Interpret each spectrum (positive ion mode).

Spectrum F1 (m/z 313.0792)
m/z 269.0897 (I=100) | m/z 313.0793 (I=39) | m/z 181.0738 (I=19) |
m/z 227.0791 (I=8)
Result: Likely Malonyltryptophan, O=C(O)CC(=O)NC(Cc1c[nH]c2ccccc12)C(=O)O or a close isomer (C14H14N2O5, [M+Na]+). Class: Carboxylic acids and derivatives. Confidence 0.79. RT = 14.9 min.
Possible structures for C14H14N2O5 [M+Na]+ (probability): Malonyltryptophan, O=C(O)CC(=O)NC(Cc1c[nH]c2ccccc12)C(=O)O (47%); other (53%)
Peak assignments: 313.0793 C14H14N2NaO5+ precursor; 269.0897 C13H14N2NaO3+ (loss of CO2); 227.0791 C11H12N2NaO2+ (loss of C3H2O3); 181.0738 C10H10N2Na+ (loss of C4H4O5)

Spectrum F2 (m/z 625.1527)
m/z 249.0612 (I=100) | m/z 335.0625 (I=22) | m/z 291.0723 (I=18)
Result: Ion formula probably C29H30NaO14+. This scan alone may not settle the call. Confidence 0.72. RT = 14.9 min.
Peak assignments: 335.0625 C12H15O11+; 291.0723 C11H15O9+; 249.0612 C9H13O8+

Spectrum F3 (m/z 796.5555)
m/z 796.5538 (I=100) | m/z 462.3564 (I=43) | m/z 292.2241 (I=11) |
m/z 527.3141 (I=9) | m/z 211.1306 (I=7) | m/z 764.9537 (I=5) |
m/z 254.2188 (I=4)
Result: Tentatively Rhizoleucinoside, CCCCCCCC(CC(=O)NC(CO)CC(C)C)OC(=O)CC(CCCCCCC)OC(=O)CC(CCCCCCC)OC1OC(C)C(O)C(O)C1O or a related isomer (C42H79NO11, [M+Na]+). Class: Fatty Acyls. Confidence 0.67. RT = 14.9 min.
Possible structures for C42H79NO11 [M+Na]+ (probability): Rhizoleucinoside, CCCCCCCC(CC(=O)NC(CO)CC(C)C)OC(=O)CC(CCCCCCC)OC(=O)CC(CCCCCCC)OC1OC(C)C(O)C(O)C1O (67%); other (33%)
Peak assignments: 796.5538 C42H79NNaO11+ precursor; 292.2241 C16H31NNaO2+; 211.1306 C10H20NaO3+

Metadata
Sample origin: Solanum lycopersicum
Acquired on: Q Exactive
This injection: material: Mesocarp; method: Scherzo column, positive ESI, Q Exactive; extract: methanol-water (1:1)
Title: Tomato Endophyte Positive Mode
